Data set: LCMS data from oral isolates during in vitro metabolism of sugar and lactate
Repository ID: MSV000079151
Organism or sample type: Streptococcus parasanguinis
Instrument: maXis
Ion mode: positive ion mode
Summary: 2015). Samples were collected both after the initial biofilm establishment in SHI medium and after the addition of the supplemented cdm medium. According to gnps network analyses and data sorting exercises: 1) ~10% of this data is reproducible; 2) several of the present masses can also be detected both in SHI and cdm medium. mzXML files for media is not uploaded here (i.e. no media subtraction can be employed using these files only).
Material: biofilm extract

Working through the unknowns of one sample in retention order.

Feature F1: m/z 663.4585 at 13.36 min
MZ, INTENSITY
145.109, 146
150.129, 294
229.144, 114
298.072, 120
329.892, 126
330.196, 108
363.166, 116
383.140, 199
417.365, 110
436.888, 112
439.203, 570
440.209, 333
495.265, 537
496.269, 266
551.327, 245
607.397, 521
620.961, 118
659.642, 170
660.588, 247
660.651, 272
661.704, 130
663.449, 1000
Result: Ion C42H64O4P+, likely [M+H]+ of C42H63O4P; structure open.

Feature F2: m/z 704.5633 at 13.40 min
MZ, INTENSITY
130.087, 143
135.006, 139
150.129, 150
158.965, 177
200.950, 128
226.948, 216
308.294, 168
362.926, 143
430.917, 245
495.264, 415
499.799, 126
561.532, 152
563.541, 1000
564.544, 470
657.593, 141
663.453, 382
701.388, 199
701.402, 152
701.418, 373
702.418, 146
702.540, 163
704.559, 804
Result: Ion formula probably C39H79NO7P+. Much of the strong signal is not assigned to this ion.

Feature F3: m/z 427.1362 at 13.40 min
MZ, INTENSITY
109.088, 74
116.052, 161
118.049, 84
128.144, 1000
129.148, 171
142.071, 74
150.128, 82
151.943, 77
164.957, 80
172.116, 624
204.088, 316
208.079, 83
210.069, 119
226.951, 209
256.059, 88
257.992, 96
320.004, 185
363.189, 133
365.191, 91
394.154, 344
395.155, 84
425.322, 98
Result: Low-mass fragments fit 150.128 C10H16N+, 128.144 C8H18N+, 118.049 C4H8NO3+. No formula scored well. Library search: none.

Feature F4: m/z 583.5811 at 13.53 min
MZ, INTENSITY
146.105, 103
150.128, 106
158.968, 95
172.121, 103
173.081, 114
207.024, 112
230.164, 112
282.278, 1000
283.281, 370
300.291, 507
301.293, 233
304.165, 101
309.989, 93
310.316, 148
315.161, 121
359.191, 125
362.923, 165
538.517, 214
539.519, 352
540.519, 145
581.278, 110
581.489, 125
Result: Ion formula probably C36H75N2O3+. This ion alone may not settle the call.
Fragment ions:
539.519: C33H67N2O3+ loss of C3H8
538.517: C34H68NO3+ loss of C2H7N
300.291: C18H38NO2+
282.278: C18H36NO+
150.128: C10H16N+

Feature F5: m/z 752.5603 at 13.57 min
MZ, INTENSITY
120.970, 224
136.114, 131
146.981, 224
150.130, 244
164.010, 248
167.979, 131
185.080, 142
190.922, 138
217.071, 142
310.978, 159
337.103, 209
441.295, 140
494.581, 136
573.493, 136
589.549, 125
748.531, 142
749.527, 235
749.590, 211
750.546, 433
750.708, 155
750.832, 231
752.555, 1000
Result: The ion is C41H80NNaO7P+. This ion alone may not settle the call.

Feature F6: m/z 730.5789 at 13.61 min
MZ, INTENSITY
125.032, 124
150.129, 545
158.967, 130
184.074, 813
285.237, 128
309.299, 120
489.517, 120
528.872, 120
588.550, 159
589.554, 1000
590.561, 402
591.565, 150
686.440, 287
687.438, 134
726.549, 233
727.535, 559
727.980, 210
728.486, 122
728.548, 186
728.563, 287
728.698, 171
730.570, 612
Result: Ion formula probably C41H81NO7P+.

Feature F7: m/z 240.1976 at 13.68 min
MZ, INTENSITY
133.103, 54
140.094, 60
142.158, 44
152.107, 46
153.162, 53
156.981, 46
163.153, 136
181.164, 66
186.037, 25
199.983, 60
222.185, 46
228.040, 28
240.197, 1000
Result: Ion formula probably C14H26NO2+. This scan alone may not settle the call.

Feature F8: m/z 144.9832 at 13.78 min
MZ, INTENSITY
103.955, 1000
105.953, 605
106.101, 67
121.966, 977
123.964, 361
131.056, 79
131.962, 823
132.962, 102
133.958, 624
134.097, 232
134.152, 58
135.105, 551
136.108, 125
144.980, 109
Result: Reads as inorganic or metal-containing ion.

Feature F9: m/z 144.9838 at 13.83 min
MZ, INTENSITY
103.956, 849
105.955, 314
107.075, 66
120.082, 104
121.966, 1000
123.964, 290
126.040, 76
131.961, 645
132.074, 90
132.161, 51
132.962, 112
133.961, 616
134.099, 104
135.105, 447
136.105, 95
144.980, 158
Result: Reads as inorganic or metal-containing ion.

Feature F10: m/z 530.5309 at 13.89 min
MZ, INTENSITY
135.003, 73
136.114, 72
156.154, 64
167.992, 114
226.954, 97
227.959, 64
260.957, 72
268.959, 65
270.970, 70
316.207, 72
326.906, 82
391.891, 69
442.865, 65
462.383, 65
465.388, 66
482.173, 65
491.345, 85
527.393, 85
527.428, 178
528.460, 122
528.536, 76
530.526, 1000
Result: Ion formula probably C34H69NNaO+. This ion alone may not settle the call.

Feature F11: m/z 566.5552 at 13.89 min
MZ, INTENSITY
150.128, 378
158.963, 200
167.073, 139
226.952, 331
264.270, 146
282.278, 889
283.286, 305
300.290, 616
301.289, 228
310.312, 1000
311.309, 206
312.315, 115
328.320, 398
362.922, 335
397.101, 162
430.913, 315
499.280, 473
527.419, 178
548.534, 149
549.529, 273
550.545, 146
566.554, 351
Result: Ion formula probably C36H72NO3+.
Fragment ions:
566.554: C36H72NO3+ (precursor)
549.529: C36H69O3+ loss of NH3
548.534: C36H70NO2+ loss of H2O
328.320: C20H42NO2+
310.312: C20H40NO+
301.289: C22H37+
300.290: C18H38NO2+
282.278: C18H36NO+
264.270: C18H34N+
150.128: C10H16N+

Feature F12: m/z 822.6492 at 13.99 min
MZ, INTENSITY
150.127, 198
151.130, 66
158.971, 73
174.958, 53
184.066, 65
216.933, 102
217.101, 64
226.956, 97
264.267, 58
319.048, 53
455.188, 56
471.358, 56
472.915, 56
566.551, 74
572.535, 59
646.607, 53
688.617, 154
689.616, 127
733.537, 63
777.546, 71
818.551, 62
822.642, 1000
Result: A weak lead: HexCer 40:1;O3, C46H89NO9, [M+Na]+. This ion alone may not settle the call.
Fragment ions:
822.642: C46H89NNaO9+ (precursor)
646.607: C40H81NNaO3+
566.551: C36H72NO3+
217.101: C17H13+

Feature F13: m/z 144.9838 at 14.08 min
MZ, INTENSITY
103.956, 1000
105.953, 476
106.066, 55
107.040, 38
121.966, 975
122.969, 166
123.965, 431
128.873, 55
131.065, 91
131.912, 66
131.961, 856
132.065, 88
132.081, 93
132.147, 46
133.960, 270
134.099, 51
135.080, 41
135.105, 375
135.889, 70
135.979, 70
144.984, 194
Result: Reads as inorganic or metal-containing ion.

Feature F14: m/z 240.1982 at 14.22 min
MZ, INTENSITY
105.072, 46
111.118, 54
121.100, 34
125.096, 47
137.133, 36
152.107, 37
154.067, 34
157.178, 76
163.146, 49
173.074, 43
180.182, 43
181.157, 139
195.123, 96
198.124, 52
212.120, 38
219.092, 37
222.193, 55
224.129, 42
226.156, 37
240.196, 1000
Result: Ion formula probably C14H26NO2+. This scan alone may not settle the call.

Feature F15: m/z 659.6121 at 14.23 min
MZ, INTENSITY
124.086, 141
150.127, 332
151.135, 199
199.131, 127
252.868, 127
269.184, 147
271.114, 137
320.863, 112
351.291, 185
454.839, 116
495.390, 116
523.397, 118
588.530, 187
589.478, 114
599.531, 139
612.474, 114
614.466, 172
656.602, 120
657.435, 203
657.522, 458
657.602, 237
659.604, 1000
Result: No formula scored well. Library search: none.

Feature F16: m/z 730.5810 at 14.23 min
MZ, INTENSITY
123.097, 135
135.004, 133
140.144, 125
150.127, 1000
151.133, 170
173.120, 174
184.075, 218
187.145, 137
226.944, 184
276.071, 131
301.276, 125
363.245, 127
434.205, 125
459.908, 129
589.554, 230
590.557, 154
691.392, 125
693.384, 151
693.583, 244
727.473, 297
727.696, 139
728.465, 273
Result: Precursor loses C2H8NO4P to 589.554. Low-mass fragments fit 140.144 C9H18N+. No formula scored well. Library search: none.

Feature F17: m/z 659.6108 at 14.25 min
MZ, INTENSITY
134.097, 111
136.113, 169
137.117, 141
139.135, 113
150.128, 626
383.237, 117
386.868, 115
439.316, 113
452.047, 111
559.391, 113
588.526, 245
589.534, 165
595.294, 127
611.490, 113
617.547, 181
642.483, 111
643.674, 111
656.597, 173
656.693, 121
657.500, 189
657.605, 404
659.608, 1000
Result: Low-mass fragments fit 150.128 C10H16N+, 136.113 C9H14N+. No formula scored well. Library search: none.

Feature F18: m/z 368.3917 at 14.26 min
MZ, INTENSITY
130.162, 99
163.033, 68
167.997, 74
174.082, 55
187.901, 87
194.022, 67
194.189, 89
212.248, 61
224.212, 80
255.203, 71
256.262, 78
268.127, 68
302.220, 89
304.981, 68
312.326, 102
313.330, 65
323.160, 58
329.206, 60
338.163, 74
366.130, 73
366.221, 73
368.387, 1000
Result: Ion formula probably C24H50NO+. This scan alone may not settle the call.

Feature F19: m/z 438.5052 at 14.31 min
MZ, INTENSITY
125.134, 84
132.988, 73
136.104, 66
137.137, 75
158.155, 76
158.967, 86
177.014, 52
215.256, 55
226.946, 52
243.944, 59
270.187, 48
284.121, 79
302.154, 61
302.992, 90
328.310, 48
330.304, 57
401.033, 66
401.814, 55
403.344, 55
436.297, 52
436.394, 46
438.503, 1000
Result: Ion formula probably C30H64N+. This scan alone may not settle the call.

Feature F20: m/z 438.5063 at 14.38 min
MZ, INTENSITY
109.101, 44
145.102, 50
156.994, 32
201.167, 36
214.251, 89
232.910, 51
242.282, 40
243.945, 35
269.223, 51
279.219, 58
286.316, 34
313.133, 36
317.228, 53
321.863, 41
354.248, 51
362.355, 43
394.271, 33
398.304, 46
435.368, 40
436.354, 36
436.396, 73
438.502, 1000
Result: Ion formula probably C30H64N+. This scan alone may not settle the call.

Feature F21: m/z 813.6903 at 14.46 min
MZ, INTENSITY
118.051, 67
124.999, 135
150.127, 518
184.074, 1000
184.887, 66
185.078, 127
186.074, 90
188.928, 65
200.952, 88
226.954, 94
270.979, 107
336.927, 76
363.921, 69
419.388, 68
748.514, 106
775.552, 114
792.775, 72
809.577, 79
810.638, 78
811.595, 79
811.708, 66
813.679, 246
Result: Ion C47H94N2O6P+, likely [M+H]+ of C47H93N2O6P; structure open. Likely class: Sphingolipids.
Fragment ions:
813.679: C47H94N2O6P+ (precursor)
150.127: C10H16N+

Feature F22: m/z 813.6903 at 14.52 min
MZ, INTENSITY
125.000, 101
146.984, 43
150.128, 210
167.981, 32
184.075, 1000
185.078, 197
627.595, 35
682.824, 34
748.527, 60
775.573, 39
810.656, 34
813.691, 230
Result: Likely the lipid SM 42:2;O2 (C47H93N2O6P, [M+H]+).
Fragment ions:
813.691: C47H94N2O6P+ (precursor)
184.075: C12H10NO+
150.128: C10H16N+
146.984: C4H4O4P+
125.000: C2H6O4P+

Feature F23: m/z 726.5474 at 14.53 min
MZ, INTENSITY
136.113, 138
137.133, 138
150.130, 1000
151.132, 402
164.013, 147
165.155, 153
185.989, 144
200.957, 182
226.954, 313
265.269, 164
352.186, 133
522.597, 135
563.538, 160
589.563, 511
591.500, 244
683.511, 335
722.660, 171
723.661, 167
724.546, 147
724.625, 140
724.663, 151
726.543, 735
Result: Ion formula probably C39H78NNaO7P+. This ion alone may not settle the call.
